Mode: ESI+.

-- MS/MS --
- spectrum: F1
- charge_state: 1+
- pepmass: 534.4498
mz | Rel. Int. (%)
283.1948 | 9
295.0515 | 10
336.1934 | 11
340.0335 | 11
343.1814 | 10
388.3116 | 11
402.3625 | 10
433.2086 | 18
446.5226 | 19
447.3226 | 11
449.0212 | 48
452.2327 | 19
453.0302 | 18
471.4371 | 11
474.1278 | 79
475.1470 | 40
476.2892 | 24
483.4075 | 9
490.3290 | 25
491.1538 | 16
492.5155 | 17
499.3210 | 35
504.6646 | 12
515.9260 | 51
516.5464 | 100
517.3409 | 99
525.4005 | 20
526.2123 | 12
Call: Best ion formula, uncertain: C33H60NO4+. A better scan would help confirm this. Some main peaks are unassigned, so the spectrum may be mixed. Retention 89.0 min.

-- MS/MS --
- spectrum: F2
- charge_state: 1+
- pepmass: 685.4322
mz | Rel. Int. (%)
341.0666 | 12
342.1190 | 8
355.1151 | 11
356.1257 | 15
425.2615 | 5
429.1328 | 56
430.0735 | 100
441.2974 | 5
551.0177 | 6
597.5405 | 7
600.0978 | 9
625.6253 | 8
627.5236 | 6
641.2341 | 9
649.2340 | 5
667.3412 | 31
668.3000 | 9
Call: Ion formula C42H63NaO4P+; adduct and structure open. This ion alone may not settle the call. Retention 89.5 min.

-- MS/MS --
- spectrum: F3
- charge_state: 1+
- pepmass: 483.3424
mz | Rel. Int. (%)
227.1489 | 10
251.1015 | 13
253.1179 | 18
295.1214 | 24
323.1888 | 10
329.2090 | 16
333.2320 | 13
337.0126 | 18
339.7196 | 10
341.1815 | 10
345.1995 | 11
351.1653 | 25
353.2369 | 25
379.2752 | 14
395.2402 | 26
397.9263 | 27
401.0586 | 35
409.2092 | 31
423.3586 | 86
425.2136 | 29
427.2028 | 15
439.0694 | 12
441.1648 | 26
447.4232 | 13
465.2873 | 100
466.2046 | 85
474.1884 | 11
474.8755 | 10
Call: Ion formula C29H48NaO4+; adduct and structure open. A better scan would help confirm this. Retention 89.2 min.

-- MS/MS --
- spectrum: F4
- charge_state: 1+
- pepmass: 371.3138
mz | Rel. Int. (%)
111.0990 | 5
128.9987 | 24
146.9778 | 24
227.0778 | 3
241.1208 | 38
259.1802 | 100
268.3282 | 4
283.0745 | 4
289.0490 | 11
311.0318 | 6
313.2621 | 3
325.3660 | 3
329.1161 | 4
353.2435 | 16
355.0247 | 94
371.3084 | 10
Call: Ion formula C22H43O4+; adduct and structure open. A better scan would help confirm this. Some main peaks are unassigned, so the spectrum may be mixed. Retention 89.3 min.

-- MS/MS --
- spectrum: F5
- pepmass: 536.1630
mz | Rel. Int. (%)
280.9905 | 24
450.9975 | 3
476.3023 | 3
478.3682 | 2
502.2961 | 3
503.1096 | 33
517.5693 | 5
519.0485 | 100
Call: Likely siloxane background ion. A better scan would help confirm this. Retention 88.7 min.

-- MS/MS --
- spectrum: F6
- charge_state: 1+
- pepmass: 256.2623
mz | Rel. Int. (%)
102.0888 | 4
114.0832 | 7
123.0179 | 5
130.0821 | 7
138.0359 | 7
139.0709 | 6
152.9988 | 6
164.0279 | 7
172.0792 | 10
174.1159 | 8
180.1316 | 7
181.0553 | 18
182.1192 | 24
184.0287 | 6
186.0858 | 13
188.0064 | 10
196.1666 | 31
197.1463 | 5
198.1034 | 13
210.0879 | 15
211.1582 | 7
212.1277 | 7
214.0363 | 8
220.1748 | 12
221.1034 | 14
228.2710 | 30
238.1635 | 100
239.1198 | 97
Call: Best ion formula, uncertain: C16H34NO+. Some main peaks are unassigned, so the spectrum may be mixed. Retention 88.9 min.

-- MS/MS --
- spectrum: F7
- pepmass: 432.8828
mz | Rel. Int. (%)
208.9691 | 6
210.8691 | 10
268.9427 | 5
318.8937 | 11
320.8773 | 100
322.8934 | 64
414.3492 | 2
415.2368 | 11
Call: Likely inorganic or metal-containing ion. A better scan would help confirm this. Retention 88.7 min.

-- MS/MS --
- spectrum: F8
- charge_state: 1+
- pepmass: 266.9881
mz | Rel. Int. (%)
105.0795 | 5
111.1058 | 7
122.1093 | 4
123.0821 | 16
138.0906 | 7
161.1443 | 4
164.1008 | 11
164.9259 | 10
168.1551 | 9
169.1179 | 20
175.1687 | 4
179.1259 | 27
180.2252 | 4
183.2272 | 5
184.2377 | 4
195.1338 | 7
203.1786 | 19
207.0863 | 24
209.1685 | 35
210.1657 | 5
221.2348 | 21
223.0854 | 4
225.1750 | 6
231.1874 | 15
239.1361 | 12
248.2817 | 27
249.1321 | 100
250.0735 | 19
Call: Likely inorganic or metal-containing ion. A better scan would help confirm this. Retention 89.4 min.

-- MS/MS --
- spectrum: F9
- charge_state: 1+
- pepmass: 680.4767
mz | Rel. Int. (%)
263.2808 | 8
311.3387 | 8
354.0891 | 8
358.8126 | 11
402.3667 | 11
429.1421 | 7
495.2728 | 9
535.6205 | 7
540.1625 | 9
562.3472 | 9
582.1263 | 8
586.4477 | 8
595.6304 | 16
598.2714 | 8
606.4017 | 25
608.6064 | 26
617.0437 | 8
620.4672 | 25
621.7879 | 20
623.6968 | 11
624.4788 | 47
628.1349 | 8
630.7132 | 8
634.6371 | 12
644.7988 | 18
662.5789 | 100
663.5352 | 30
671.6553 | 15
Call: Ion formula C42H67NO4P+; adduct and structure open. This ion alone may not settle the call. Some main peaks are unassigned, so the spectrum may be mixed. Retention 89.5 min.

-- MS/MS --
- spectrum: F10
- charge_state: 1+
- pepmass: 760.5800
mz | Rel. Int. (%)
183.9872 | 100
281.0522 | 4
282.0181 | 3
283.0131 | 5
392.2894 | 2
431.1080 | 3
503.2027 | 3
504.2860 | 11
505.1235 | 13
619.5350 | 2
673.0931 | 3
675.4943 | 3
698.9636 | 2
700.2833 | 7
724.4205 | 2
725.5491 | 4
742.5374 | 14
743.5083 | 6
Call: Best ion formula, uncertain: C42H83NO8P+. Retention 89.3 min.

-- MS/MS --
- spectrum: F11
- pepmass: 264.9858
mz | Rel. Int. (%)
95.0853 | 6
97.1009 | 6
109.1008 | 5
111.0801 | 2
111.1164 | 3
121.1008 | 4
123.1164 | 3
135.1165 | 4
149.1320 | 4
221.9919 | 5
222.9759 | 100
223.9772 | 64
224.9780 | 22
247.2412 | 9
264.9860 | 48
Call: Precursor loses C2H2O to 222.9759. Retention 88.8 min.

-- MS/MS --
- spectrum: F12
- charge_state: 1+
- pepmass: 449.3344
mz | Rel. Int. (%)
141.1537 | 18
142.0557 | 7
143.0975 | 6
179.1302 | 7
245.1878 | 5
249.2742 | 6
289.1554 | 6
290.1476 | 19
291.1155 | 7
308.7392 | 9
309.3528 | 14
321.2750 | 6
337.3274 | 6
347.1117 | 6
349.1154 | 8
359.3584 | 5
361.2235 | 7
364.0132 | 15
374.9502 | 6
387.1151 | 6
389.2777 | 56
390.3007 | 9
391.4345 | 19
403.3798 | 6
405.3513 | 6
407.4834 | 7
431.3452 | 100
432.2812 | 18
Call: Best ion formula, uncertain: C26H45N2O4+. A better scan would help confirm this. Retention 89.4 min.

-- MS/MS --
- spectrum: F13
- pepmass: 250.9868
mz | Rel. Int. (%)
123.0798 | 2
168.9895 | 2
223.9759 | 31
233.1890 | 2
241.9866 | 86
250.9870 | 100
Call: Likely inorganic or metal-containing ion. Retention 89.2 min.

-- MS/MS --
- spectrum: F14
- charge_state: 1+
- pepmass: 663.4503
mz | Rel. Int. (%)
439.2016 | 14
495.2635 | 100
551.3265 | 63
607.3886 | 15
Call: Likely Tris(2,4-di-tert-butylphenyl)phosphate, CC(C)(C)c1ccc(OP(=O)(Oc2ccc(C(C)(C)C)cc2C(C)(C)C)Oc2ccc(C(C)(C)C)cc2C(C)(C)C)c(C(C)(C)C)c1 (C42H63O4P, [M+H]+). Retention 89.5 min.
Chance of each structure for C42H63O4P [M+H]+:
80% Tris(2,4-di-tert-butylphenyl)phosphate, CC(C)(C)c1ccc(OP(=O)(Oc2ccc(C(C)(C)C)cc2C(C)(C)C)Oc2ccc(C(C)(C)C)cc2C(C)(C)C)c(C(C)(C)C)c1
4% tris(3,5-ditert-butylphenyl) phosphate, CC(C)(C)c1cc(OP(=O)(Oc2cc(C(C)(C)C)cc(C(C)(C)C)c2)Oc2cc(C(C)(C)C)cc(C(C)(C)C)c2)cc(C(C)(C)C)c1
16% something else
Assigned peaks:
607.3886 C38H56O4P+
551.3265 C34H48O4P+
495.2635 C30H40O4P+
439.2016 C26H32O4P+

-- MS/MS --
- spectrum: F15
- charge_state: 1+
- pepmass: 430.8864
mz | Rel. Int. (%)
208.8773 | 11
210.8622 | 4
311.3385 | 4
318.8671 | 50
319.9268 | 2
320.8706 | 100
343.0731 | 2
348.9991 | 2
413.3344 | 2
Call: Likely inorganic or metal-containing ion. A better scan would help confirm this. Retention 89.1 min.

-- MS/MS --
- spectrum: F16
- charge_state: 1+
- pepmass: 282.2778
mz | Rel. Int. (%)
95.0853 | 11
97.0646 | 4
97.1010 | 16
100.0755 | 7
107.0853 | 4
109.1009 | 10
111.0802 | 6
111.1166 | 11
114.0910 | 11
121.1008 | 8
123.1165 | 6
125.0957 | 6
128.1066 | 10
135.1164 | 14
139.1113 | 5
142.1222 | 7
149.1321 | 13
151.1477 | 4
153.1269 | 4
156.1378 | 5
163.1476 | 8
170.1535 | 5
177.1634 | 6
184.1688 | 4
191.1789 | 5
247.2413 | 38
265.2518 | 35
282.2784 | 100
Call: A weak lead: FA 18:1 amide, C18H35NO, [M+H]+. Retention 88.8 min.
Assigned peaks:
282.2784 C18H36NO+ precursor
265.2518 C18H33O+
247.2413 C18H31+
184.1688 C11H22NO+
170.1535 C10H20NO+
156.1378 C9H18NO+
153.1269 C10H17O+
151.1477 C11H19+
149.1321 C11H17+
142.1222 C8H16NO+
139.1113 C9H15O+
135.1164 C10H15+
128.1066 C7H14NO+
125.0957 C8H13O+
123.1165 C9H15+
121.1008 C9H13+
114.0910 C6H12NO+
111.1166 C8H15+
111.0802 C7H11O+
109.1009 C8H13+
107.0853 C8H11+
100.0755 C5H10NO+
97.1010 C7H13+
97.0646 C6H9O+
95.0853 C7H11+

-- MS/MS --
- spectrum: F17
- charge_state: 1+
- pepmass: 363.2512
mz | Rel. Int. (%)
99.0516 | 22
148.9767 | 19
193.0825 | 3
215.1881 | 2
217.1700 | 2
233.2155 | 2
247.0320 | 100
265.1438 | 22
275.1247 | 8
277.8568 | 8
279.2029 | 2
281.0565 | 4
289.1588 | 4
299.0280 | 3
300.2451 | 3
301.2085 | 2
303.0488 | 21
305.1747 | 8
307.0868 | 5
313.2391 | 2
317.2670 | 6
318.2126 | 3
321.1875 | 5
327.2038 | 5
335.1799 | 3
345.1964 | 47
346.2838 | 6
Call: Best ion formula, uncertain: C22H35O4+. Some main peaks are unassigned, so the spectrum may be mixed. Retention 89.3 min.

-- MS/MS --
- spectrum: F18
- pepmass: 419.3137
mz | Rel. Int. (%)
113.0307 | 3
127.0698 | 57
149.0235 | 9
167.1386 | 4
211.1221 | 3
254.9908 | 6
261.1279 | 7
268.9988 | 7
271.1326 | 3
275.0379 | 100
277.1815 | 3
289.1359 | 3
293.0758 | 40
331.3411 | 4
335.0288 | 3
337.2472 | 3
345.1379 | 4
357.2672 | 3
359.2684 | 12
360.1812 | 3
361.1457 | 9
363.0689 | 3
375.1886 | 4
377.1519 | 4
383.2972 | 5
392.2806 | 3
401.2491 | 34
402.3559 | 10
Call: Best ion formula, uncertain: C26H43O4+. Some main peaks are unassigned, so the spectrum may be mixed. Retention 89.2 min.

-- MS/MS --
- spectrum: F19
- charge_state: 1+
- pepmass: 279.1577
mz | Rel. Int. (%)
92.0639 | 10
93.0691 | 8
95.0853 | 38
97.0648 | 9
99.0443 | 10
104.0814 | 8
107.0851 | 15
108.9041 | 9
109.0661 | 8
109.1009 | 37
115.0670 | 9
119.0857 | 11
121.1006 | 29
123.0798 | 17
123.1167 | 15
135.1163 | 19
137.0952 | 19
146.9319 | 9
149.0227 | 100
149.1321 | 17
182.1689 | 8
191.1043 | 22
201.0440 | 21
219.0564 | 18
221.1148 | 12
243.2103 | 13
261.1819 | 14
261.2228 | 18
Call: Tentatively Dibutyl phthalate, CCCCOC(=O)c1ccccc1C(=O)OCCCC or a related isomer (C16H22O4, [M+H]+). Retention 88.7 min.
Chance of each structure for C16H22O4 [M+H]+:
7% Dibutyl phthalate, CCCCOC(=O)c1ccccc1C(=O)OCCCC
3% Octyl hydrogen phthalate, CCCCCCCCOC(=O)c1ccccc1C(=O)O
90% something else
Assigned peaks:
149.1321 C11H17+
149.0227 C8H5O3+
137.0952 C9H13O+
135.1163 C10H15+
123.1167 C9H15+
123.0798 C8H11O+
121.1006 C9H13+
119.0857 C9H11+
109.1009 C8H13+
107.0851 C8H11+
99.0443 C5H7O2+
97.0648 C6H9O+
95.0853 C7H11+
93.0691 C7H9+

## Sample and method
Organism or sample type: Mus musculus
Acquired on: LTQ Orbitrap Velos
Run details: extract: MPLEx chloroform/methanol, lipid phase; method: LC-MS/MS lipidomics, positive mode, C18 150 mm; material: brain cortex; treatment: mock (PBS); time: 4 days; strain: C57BL/6J
Project: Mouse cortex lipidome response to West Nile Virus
Keywords: omics, lipidomics, WNV
Repository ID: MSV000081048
